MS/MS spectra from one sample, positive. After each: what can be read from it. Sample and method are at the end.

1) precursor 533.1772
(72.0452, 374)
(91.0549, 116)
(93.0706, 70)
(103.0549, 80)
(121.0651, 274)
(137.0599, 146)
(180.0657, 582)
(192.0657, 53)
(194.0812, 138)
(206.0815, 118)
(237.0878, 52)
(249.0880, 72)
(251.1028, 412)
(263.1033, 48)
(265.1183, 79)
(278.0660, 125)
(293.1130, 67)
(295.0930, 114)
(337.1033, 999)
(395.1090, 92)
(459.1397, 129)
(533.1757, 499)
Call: Tentative formulas, best first: C25H29N2O11+ (92% of fragment height). If C25H29N2O11+: fragment formulas: 459.1397 C22H23N2O9+, 395.1090 C17H19N2O9+, 337.1033 C15H17N2O7+, 295.0930 C13H15N2O6+, 293.1130 C14H17N2O5+, 278.0660 C13H12NO6+, 265.1183 C13H17N2O4+, 263.1033 C13H15N2O4+, 251.1028 C12H15N2O4+, 249.0880 C12H13N2O4+, 237.0878 C11H13N2O4+, 206.0815 C11H12NO3+, 194.0812 C10H12NO3+, 192.0657 C10H10NO3+, 180.0657 C9H10NO3+, 137.0599 C8H9O2+, 121.0651 C8H9O+, 103.0549 C8H7+, 93.0706 C7H9+, 91.0549 C7H7+, 72.0452 C3H6NO+. CE 27.5.

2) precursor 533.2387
(55.0552, 115) "C4H7+"
(71.0500, 120) "C4H7O+"
(79.0551, 120) "C6H7+"
(85.0290, 92) "C4H5O2+"
(91.0549, 178) "C7H7+"
(93.0704, 158) "C7H9+"
(105.0704, 246) "C8H9+"
(117.0702, 108) "C9H9+"
(121.0652, 470) "C8H9O+"
(131.0858, 128) "C10H11+"
(145.0652, 204) "C10H9O+"
(145.1014, 735) "C11H13+"
(158.0727, 211) "C11H10O+•"
(159.0806, 207) "C11H11O+"
(159.1171, 274) "C12H15+"
(173.0964, 999) "C12H13O+"
(187.1120, 492) "C13H15O+"
(205.1225, 208) "C13H17O2+"
(215.1070, 454) "C14H15O2+"
(233.1175, 599) "C14H17O3+"
(377.1588, 124)
(395.1704, 175) "C20H27O8+"
Call: Ion formula probably C28H37O10+. Confidence 0.82. CE 27.5.

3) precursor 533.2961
(69.0344, 318) "C4H5O+"
(81.0706, 443) "C6H9+"
(85.0292, 350) "C4H5O2+"
(95.0861, 347) "C7H11+"
(97.0291, 329) "C5H5O2+"
(105.0705, 372) "C8H9+"
(109.1015, 295) "C8H13+"
(115.0393, 328) "C5H7O3+"
(119.0858, 434) "C9H11+"
(121.1015, 459) "C9H13+"
(133.0497, 328) "C5H9O4+"
(133.1014, 197) "C10H13+"
(137.0599, 565) "C8H9O2+"
(147.1171, 464) "C11H15+"
(167.0707, 210) "C9H11O3+"
(180.0655, 188)
(203.1797, 999) "C15H23+"
(205.1957, 329) "C15H25+"
(221.1899, 321) "C15H25O+"
(295.1376, 208)
(336.1445, 207)
(337.1460, 324)
Call: Ion formula probably C26H45O11+. Confidence 0.90. CE 27.5.

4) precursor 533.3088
(54.9557, 5)
(67.0549, 10) "C5H7+"
(79.0552, 6) "C6H7+"
(81.0707, 11) "C6H9+"
(117.0692, 5)
(133.1008, 5) "C10H13+"
(135.1164, 6) "C10H15+"
(145.1005, 6)
(186.8586, 5)
(448.9778, 5)
(515.3729, 9)
(533.3088, 999) "C28H46NaO8+ (precursor)"
Call: Ion formula probably C28H46NaO8+. Confidence 0.51. CE 27.5.

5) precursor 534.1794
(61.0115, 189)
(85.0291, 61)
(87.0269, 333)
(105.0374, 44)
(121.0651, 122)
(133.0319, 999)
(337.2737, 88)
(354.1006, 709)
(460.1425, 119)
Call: Tentative formulas, best first: C26H32NO9S+ (78% of fragment height). If C26H32NO9S+: assigned ions: 460.1425 C23H26NO7S+, 354.1006 C16H20NO6S+, 133.0319 C5H9O2S+, 121.0651 C8H9O+, 105.0374 C4H9OS+, 87.0269 C4H7S+, 85.0291 C4H5O2+, 61.0115 C2H5S+. CE 27.5.

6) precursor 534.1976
(72.0452, 46) "C3H6NO+"
(79.0549, 52) "C6H7+"
(91.0548, 74) "C7H7+"
(93.0705, 242) "C7H9+"
(107.0858, 43) "C8H11+"
(121.0651, 146) "C8H9O+"
(121.1015, 195) "C9H13+"
(132.0446, 52) "C8H6NO+"
(149.0963, 99) "C10H13O+"
(178.0500, 555) "C9H8NO3+"
(180.0658, 60) "C9H10NO3+"
(206.0449, 999) "C10H8NO4+"
(234.0766, 40) "C12H12NO4+"
(337.1030, 54)
(338.1053, 71)
(382.1130, 61) "C17H20NO9+"
(516.1856, 81)
(534.1965, 247) "C26H32NO11+ (precursor)"
Call: Likely formula C26H31NO11 ([M+H]+, ion C26H32NO11+). Confidence 0.88. CE 27.5.

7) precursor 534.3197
(60.0816, 57) "C3H10N+"
(86.0971, 299) "C5H12N+"
(104.1074, 42) "C5H14NO+"
(125.0001, 196) "C2H6O4P+"
(184.0735, 999) "C5H15NO4P+"
(516.3096, 57) "C26H47NO7P+"
Call: Likely the lipid PC 18:2 (C26H48NO8P, [M+H]+). Confidence 0.72. CE 27.5.

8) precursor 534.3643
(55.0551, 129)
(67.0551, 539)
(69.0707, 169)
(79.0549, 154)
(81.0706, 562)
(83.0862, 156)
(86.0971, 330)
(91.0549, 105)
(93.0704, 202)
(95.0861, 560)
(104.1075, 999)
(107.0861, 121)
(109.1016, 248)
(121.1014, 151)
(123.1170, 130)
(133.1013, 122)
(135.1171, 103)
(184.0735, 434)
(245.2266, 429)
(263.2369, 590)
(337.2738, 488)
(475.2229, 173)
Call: Tentative formulas, best first: C27H52NO9+ (82% of fragment height). If C27H52NO9+: assigned ions: 337.2738 C21H37O3+, 263.2369 C18H31O+, 245.2266 C18H29+, 135.1171 C10H15+, 133.1013 C10H13+, 123.1170 C9H15+, 121.1014 C9H13+, 109.1016 C8H13+, 107.0861 C8H11+, 95.0861 C7H11+, 93.0704 C7H9+, 91.0549 C7H7+, 83.0862 C6H11+, 81.0706 C6H9+, 79.0549 C6H7+, 69.0707 C5H9+, 67.0551 C5H7+, 55.0551 C4H7+. CE 27.5.

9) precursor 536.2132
(69.0343, 43) "C4H5O+"
(85.0291, 54) "C4H5O2+"
(91.0549, 77) "C7H7+"
(93.0705, 108) "C7H9+"
(103.0548, 77) "C8H7+"
(121.0652, 999) "C8H9O+"
(146.0602, 73) "C9H8NO+"
(176.0709, 84) "C10H10NO2+"
(178.0864, 246) "C10H12NO2+"
(204.0658, 93) "C11H10NO3+"
(222.0763, 371) "C11H12NO4+"
(374.1601, 590) "C20H24NO6+"
(536.2137, 154) "C26H34NO11+ (precursor)"
Call: Likely formula C26H33NO11 ([M+H]+, ion C26H34NO11+). Confidence 0.84. CE 27.5.

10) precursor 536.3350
(60.0817, 65) "C3H10N+"
(86.0971, 313) "C5H12N+"
(125.0001, 212) "C2H6O4P+"
(184.0735, 999) "C5H15NO4P+"
(518.3246, 82) "C26H49NO7P+"
Call: Likely formula C26H50NO8P ([M+H]+, ion C26H51NO8P+). Likely class: Glycerophospholipids. Confidence 0.97. CE 27.5.

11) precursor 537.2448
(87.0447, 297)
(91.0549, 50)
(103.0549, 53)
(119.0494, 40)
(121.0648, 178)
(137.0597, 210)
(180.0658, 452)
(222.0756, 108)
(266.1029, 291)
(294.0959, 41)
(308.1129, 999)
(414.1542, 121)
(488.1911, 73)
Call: Tentative formulas, best first: C26H37N2O10+ (90% of fragment height). If C26H37N2O10+: fragments: 488.1911 C25H30NO9+, 308.1129 C15H18NO6+, 266.1029 C13H16NO5+, 222.0756 C11H12NO4+, 180.0658 C9H10NO3+, 137.0597 C8H9O2+, 121.0648 C8H9O+, 119.0494 C8H7O+, 103.0549 C8H7+, 91.0549 C7H7+, 87.0447 C4H7O2+. CE 27.5.

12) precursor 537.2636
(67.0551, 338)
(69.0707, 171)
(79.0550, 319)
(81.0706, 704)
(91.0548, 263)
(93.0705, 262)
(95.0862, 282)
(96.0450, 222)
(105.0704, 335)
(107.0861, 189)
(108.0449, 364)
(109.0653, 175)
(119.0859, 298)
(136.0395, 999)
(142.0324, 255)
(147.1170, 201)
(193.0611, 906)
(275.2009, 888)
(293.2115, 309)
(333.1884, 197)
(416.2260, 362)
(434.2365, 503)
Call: Tentative formulas, best first: C27H41N2O7S+ (91% of fragment height). If C27H41N2O7S+: main product ions: 434.2365 C24H36NO4S+, 416.2260 C24H34NO3S+, 333.1884 C20H29O2S+, 293.2115 C18H29O3+, 275.2009 C18H27O2+, 193.0611 C9H9N2O3+, 147.1170 C11H15+, 142.0324 C6H8NOS+, 136.0395 C7H6NO2+, 119.0859 C9H11+, 109.0653 C7H9O+, 108.0449 C6H6NO+, 107.0861 C8H11+, 105.0704 C8H9+, 96.0450 C5H6NO+, 95.0862 C7H11+, 93.0705 C7H9+, 91.0548 C7H7+, 81.0706 C6H9+, 79.0550 C6H7+, 69.0707 C5H9+, 67.0551 C5H7+. CE 27.5.

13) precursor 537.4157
(55.0550, 127) "C4H7+"
(57.0708, 250) "C4H9+"
(67.0552, 254) "C5H7+"
(71.0863, 190) "C5H11+"
(74.0971, 152)
(79.0551, 338) "C6H7+"
(81.0707, 219) "C6H9+"
(91.0549, 251) "C7H7+"
(93.0706, 270) "C7H9+"
(95.0862, 218) "C7H11+"
(105.0704, 168) "C8H9+"
(107.0859, 92) "C8H11+"
(119.0860, 111) "C9H11+"
(147.1171, 171) "C11H15+"
(171.1164, 147) "C13H15+"
(207.1377, 171) "C13H19O2+"
(281.1752, 383) "C16H25O4+"
(281.2954, 332)
(282.2795, 999)
(299.3054, 265)
(313.2742, 389) "C19H37O3+"
(519.4055, 597) "C32H55O5+"
Call: Ion formula probably C32H57O6+. Confidence 0.78. CE 27.5.

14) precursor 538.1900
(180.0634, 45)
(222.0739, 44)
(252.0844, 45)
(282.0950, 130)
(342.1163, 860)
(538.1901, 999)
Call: Tentative formulas, best first: C23H33NNaO12+ (96% of fragment height); C29H32NO7S+ (96% of fragment height). If right, neutral C23H33NO12, [M+Na]+. If C23H33NNaO12+: peaks explained: 342.1163 C13H21NNaO8+, 282.0950 C11H17NNaO6+, 252.0844 C10H15NNaO5+, 222.0739 C9H13NNaO4+, 180.0634 C7H11NNaO3+. CE 27.5.

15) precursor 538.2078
(53.0395, 24) "C4H5+"
(91.0549, 127) "C7H7+"
(93.0705, 76) "C7H9+"
(95.0498, 224) "C6H7O+"
(103.0549, 75) "C8H7+"
(119.0496, 340) "C8H7O+"
(121.0652, 307) "C8H9O+"
(123.0444, 464) "C7H7O2+"
(144.0446, 40) "C9H6NO+"
(146.0603, 126) "C9H8NO+"
(147.0443, 187) "C9H7O2+"
(162.0553, 31) "C9H8NO2+"
(165.0550, 114) "C9H9O3+"
(176.0709, 101) "C10H10NO2+"
(178.0865, 402) "C10H12NO2+"
(190.0502, 20) "C10H8NO3+"
(204.0658, 89) "C11H10NO3+"
(222.0763, 359) "C11H12NO4+"
(374.1600, 89) "C20H24NO6+"
(386.1238, 293) "C20H20NO7+"
(506.1819, 29) "C28H28NO8+"
(538.2078, 999) "C29H32NO9+ (precursor)"
Call: Ion formula probably C29H32NO9+. Confidence 0.59. CE 27.5.

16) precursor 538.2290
(69.0344, 51) "C4H5O+"
(85.0292, 125) "C4H5O2+"
(103.0548, 86) "C8H7+"
(119.0858, 53) "C9H11+"
(122.0366, 59)
(129.0704, 52) "C10H9+"
(131.0494, 115) "C9H7O+"
(137.0599, 999) "C8H9O2+"
(147.0801, 56) "C10H11O+"
(160.0520, 47)
(161.0597, 87) "C10H9O2+"
(163.0755, 240) "C10H11O2+"
(175.0756, 921) "C11H11O2+"
(187.0751, 99) "C12H11O2+"
(219.0806, 51) "C16H11O+"
(231.0810, 48) "C17H11O+"
(251.1061, 71)
(279.1010, 60)
(291.1019, 83) "C19H15O3+"
(311.1284, 221) "C19H19O4+"
(323.1280, 152)
(325.1441, 59) "C20H21O4+"
Call: [M+NH4]+ of C26H32O11; a weak lead is COc1cc(C2Oc3c(OC)cc(C=CCO)cc3C2COC2OC(CO)C(O)C(O)C2O)ccc1O or something close to it. Confidence 0.51. CE 27.5.
Structure candidates for C26H32O11 [M+NH4]+, most likely first: 0.30 Dehydrodiconiferyl alcohol 4-O-beta-D-glucopyranoside, COc1cc(C2Oc3c(OC)cc(C=CCO)cc3C2CO)ccc1OC1OC(CO)C(O)C(O)C1O | 0.05 COc1cc(C2Oc3c(OC)cc(C=CCO)cc3C2COC2OC(CO)C(O)C(O)C2O)ccc1O | 0.05 COc1cc(C2Oc3c(OC)cc(C=CCOC4OC(CO)C(O)C(O)C4O)cc3C2CO)ccc1O | 0.60 none of these

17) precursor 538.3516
(60.0817, 187) "C3H10N+"
(71.0738, 77)
(81.0707, 46) "C6H9+"
(86.0971, 524) "C5H12N+"
(104.1075, 999) "C5H14NO+"
(121.0650, 44) "C8H9O+"
(125.0001, 276) "C2H6O4P+"
(184.0735, 999) "C5H15NO4P+"
(313.1278, 41)
(520.3390, 116)
(538.3518, 538) "C26H53NO8P+ (precursor)"
Call: Likely the lipid LPC 18:1;O (C26H52NO8P, [M+H]+). Confidence 0.89. CE 27.5.

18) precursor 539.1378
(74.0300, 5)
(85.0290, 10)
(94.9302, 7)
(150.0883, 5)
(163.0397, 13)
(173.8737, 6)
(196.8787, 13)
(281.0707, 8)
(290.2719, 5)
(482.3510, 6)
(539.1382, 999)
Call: Ion formula probably C22H28NaO14+. CE 27.5.

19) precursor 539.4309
(55.0551, 403) "C4H7+"
(57.0708, 226) "C4H9+"
(67.0551, 813) "C5H7+"
(69.0707, 589) "C5H9+"
(79.0550, 336) "C6H7+"
(81.0706, 916) "C6H9+"
(83.0863, 441) "C6H11+"
(91.0549, 237) "C7H7+"
(93.0704, 340) "C7H9+"
(95.0861, 999) "C7H11+"
(97.1018, 372) "C7H13+"
(105.0703, 213) "C8H9+"
(107.0859, 269) "C8H11+"
(109.1016, 517) "C8H13+"
(121.1016, 419) "C9H13+"
(133.1013, 287) "C10H13+"
(135.1171, 296) "C10H15+"
(155.0104, 224)
(235.2059, 289) "C16H27O+"
(251.2009, 956) "C16H27O2+"
(253.2167, 329) "C16H29O2+"
(313.2737, 551) "C19H37O3+"
Call: Ion formula probably C32H59O6+. Confidence 0.78. CE 27.5.

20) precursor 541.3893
(55.0552, 232) "C4H7+"
(67.0551, 691) "C5H7+"
(69.0707, 160) "C5H9+"
(79.0550, 792) "C6H7+"
(81.0706, 599) "C6H9+"
(91.0548, 605) "C7H7+"
(93.0705, 740) "C7H9+"
(95.0498, 161) "C6H7O+"
(95.0861, 410) "C7H11+"
(105.0703, 389) "C8H9+"
(107.0860, 284) "C8H11+"
(117.0703, 115) "C9H9+"
(119.0859, 244) "C9H11+"
(121.1015, 163) "C9H13+"
(129.0701, 124) "C10H9+"
(131.0857, 110) "C10H11+"
(133.1013, 130) "C10H13+"
(135.1170, 112) "C10H15+"
(147.1169, 275) "C11H15+"
(171.1169, 207) "C13H15+"
(207.1382, 229) "C13H19O2+"
(541.3896, 999) "C34H53O5+ (precursor)"
Call: Ion formula probably C34H53O5+. CE 27.5.

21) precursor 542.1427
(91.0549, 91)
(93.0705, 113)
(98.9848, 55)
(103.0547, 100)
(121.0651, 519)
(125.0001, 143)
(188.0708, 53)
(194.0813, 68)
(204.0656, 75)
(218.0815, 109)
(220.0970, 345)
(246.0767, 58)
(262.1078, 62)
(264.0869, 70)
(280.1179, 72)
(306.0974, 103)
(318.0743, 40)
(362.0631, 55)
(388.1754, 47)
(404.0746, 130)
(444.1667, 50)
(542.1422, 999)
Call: Small ions: 121.0651 C8H9O+, 103.0547 C8H7+, 93.0705 C7H9+, 91.0549 C7H7+. Often a marker: 91.0549 (benzyl or tropylium); isomers are possible. Tentative formulas, best first: C28H25NNaO9+ (93% of fragment height); C23H29NO12P+ (100% of fragment height). CE 27.5.

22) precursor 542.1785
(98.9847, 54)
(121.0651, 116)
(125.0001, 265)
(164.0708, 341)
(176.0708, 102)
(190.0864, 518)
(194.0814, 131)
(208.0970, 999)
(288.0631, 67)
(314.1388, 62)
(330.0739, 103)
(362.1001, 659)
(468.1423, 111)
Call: Small ions: 121.0651 C8H9O+. Tentative formulas, best first: C29H29NNaO8+ (100% of fragment height). CE 27.5.

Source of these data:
Organism listed for the study: Osmanthus fragrans
Acquired on: Q Exactive
Study: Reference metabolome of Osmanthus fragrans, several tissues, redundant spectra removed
